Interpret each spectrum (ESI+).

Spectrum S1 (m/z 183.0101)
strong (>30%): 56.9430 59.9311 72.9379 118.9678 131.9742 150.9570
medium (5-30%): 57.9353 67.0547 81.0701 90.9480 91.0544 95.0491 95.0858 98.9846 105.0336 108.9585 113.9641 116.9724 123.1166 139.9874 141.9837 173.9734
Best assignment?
Reads as inorganic or metal-containing ion. (p = 0.80). Retention 24.9 min.

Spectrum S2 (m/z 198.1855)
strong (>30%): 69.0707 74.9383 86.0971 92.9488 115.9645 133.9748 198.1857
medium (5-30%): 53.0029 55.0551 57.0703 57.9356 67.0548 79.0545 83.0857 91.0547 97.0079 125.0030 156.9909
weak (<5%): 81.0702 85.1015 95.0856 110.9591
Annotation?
Best ion formula, uncertain: C12H24NO+. Some main peaks are unassigned, so the spectrum may be mixed. Retention 24.6 min.

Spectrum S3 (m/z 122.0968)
strong (>30%): 56.9656 122.0967 [C8H12N+ (precursor)]
medium (5-30%): 79.0548 [C6H7+] 80.0502 [C5H6N+] 81.0702 [C6H9+] 88.0235 106.0657 [C7H8N+] 107.0733 [C7H9N+•]
weak (<5%): 53.0391 [C4H5+] 67.0544 79.0180 93.0578 95.0496 96.0447 105.0705
Which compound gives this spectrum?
Composition C8H12N+; not identified further. (p = 1.00). Retention 24.6 min.

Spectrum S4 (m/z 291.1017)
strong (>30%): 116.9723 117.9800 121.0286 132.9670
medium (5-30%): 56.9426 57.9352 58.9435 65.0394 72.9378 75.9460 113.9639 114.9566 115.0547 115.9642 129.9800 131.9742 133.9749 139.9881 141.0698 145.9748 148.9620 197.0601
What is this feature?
Low-mass fragments fit 141.0698 C11H9+, 115.0547 C9H7+. No formula scored well. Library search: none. Retention 24.6 min.

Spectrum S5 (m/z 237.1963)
strong (>30%): 70.0659 [C4H8N+] 237.1963 [C14H25N2O+ (precursor)]
medium (5-30%): 79.0549 [C6H7+] 81.0706 [C6H9+] 91.0548 [C7H7+] 93.0705 [C7H9+] 105.0705 [C8H9+] 108.0814 [C7H10N+] 119.0860 [C9H11+] 121.1016 [C9H13+] 138.1278 [C9H16N+] 161.1327 [C12H17+] 178.1594 [C12H20N+]
weak (<5%): 67.0550 69.0708 94.0656 96.0816 98.0970 [C6H12N+] 112.0763 122.0969 136.1124 [C9H14N+] 180.1384
What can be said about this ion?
Ion C14H25N2O+, likely [M+H]+ of C14H24N2O; structure open. (p = 0.76). Retention 24.8 min.

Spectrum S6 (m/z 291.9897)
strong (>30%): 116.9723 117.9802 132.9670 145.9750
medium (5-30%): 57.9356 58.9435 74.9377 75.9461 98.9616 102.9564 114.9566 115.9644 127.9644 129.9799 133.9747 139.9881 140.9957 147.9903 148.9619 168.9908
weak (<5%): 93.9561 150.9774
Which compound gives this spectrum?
Reads as inorganic or metal-containing ion. (p = 0.80). Retention 24.8 min.

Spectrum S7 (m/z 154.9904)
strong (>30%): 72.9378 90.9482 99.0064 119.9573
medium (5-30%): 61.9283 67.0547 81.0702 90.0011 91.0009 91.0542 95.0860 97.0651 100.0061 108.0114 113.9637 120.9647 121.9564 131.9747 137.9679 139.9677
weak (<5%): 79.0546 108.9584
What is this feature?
Reads as inorganic or metal-containing ion. (p = 0.80). Retention 24.8 min.

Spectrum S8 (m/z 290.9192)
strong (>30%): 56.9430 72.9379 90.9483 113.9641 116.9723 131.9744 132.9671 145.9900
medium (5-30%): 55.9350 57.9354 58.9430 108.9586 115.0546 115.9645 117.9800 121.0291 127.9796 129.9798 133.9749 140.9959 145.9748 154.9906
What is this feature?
Reads as inorganic or metal-containing ion. (p = 0.80). Retention 24.6 min.

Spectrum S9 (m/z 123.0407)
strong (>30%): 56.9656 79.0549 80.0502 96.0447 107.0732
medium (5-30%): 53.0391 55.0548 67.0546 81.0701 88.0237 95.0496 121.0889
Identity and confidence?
Low-mass fragments fit 67.0546 C5H7+, 55.0548 C4H7+, 53.0391 C4H5+. No formula scored well. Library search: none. Retention 24.5 min.

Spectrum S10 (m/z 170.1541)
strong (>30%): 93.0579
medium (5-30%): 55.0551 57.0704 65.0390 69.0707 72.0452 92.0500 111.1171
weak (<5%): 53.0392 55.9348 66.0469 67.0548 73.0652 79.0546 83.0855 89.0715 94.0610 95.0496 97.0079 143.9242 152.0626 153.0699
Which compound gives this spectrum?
Composition C10H20NO+; not identified further. Retention 24.6 min.

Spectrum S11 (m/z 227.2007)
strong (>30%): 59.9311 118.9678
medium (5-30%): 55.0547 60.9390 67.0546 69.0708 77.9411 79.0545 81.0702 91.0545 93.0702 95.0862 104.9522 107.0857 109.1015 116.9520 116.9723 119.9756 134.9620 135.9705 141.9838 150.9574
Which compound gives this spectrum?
Best ion formula, uncertain: C14H27O2+. Some main peaks are unassigned, so the spectrum may be mixed. Retention 24.8 min.

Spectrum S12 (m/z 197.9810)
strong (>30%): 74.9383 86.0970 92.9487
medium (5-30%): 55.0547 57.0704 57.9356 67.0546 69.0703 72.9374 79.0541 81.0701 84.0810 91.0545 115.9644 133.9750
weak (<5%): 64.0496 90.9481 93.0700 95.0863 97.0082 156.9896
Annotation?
Reads as inorganic or metal-containing ion. (p = 0.80). Retention 24.6 min.

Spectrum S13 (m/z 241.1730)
strong (>30%): 55.0551 [C4H7+] 83.0862 [C6H11+ (*C1CCCCC1)]
medium (5-30%): 59.9906 [CH2NS+] 67.0547 [C5H7+] 77.0176 79.0545 [C6H7+] 91.0544 [C7H7+] 100.1127 [C6H14N+ (*NC1CCCCC1)] 149.9848
weak (<5%): 50.9195 69.0703 72.0724 72.9376 81.0703 91.9356 93.0699 [C7H9+] 95.0492 95.0856 [C7H11+] 114.0767 159.0955 181.0066 241.1745 [C13H25N2S+ (precursor)]
Best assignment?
Likely N,N'-Dicyclohexylthiourea, S=C(NC1CCCCC1)NC1CCCCC1 (C13H24N2S, [M+H]+). Likely class: Thioureas. (p = 0.87). Retention 24.6 min.
Structure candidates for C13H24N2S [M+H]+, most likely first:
- 0.87 N,N'-Dicyclohexylthiourea, S=C(NC1CCCCC1)NC1CCCCC1
- 0.13 none of these

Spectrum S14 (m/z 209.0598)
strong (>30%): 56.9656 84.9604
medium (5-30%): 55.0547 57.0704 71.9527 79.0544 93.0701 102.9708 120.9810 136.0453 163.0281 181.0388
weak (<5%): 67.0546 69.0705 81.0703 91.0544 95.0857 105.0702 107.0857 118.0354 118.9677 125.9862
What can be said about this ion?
Reads as calcium adduct ion (CaC8H13N2O2+). (p = 0.52). Retention 24.6 min.

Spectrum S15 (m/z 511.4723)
strong (>30%): 55.0551 [C4H7+] 57.0708 [C4H9+] 71.0862 [C5H11+]
medium (5-30%): 53.0029 [C3HO+] 59.0497 [C3H7O+] 83.0495 [C5H7O+] 85.1016 [C6H13+] 91.8592 101.0599 [C5H9O2+] 127.9619
weak (<5%): 52.9584 72.9275 78.9345 88.8721 91.1145 111.0434 [C6H7O2+] 345.2403
Best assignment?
Best ion formula, uncertain: C32H63O4+. Likely class: Fatty Acyls. (p = 0.75). Retention 24.9 min.

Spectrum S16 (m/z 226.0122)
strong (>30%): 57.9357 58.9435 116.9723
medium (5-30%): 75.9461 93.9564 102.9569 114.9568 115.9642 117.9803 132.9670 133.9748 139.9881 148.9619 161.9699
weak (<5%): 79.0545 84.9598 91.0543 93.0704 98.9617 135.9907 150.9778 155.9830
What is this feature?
Reads as inorganic or metal-containing ion. (p = 0.80). Retention 24.8 min.

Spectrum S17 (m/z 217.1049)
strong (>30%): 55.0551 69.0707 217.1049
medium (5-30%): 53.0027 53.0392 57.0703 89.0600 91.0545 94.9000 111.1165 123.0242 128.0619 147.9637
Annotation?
Low-mass fragments fit 91.0545 C7H7+, 89.0600 C4H9O2+, 57.0703 C4H9+, 53.0392 C4H5+. No formula scored well. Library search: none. Retention 24.6 min.

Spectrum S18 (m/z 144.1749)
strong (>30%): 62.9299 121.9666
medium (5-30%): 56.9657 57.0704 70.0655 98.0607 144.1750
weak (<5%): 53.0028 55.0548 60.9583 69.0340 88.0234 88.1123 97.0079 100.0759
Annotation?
Best ion formula, uncertain: C9H22N+. This spectrum alone may not be enough to confirm it. Some main peaks are unassigned, so the spectrum may be mixed. Retention 24.6 min.

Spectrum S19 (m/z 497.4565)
strong (>30%): 55.0550 [C4H7+] 57.0708 [C4H9+] 71.0864 [C5H11+] 101.0605 [C5H9O2+]
medium (5-30%): 53.0029 [C3HO+] 59.0497 [C3H7O+] 83.0494 [C5H7O+] 85.1015 [C6H13+] 124.0011 129.0546 [C6H9O3+] 252.0775
weak (<5%): 58.0737 66.0863 83.9108 147.0654 [C6H11O4+]
Identity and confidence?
Best ion formula, uncertain: C31H61O4+. Likely class: Fatty Acyls. (p = 0.81). Retention 24.9 min.

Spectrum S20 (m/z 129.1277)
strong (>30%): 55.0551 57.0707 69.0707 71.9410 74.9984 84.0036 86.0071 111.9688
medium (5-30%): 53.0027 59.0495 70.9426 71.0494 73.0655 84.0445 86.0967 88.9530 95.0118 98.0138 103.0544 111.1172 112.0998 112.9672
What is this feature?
Ion C8H17O+, likely [M+H]+ of C8H16O; structure open. Retention 24.6 min.

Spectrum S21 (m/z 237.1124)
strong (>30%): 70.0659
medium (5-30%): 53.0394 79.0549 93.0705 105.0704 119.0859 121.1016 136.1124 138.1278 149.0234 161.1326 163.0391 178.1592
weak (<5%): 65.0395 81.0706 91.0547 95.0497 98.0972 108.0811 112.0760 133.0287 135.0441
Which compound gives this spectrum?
Low-mass fragments fit 161.1326 C12H17+, 149.0234 C8H5O3+, 121.1016 C9H13+, 119.0859 C9H11+, 105.0704 C8H9+, 93.0705 C7H9+, 79.0549 C6H7+. No formula scored well. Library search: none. Retention 24.7 min.

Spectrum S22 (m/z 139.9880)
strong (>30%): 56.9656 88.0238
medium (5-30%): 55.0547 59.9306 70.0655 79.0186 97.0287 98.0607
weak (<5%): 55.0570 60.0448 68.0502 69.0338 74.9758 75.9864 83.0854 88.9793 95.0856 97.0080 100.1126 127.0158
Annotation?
No formula scored well. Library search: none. Retention 24.7 min.

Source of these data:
Acquired on: Thermo-Fisher Q-Orbitrap MS/MS
Preparation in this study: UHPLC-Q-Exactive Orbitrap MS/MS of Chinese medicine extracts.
Title: B metadata-massive datasets upload-2021-11-1
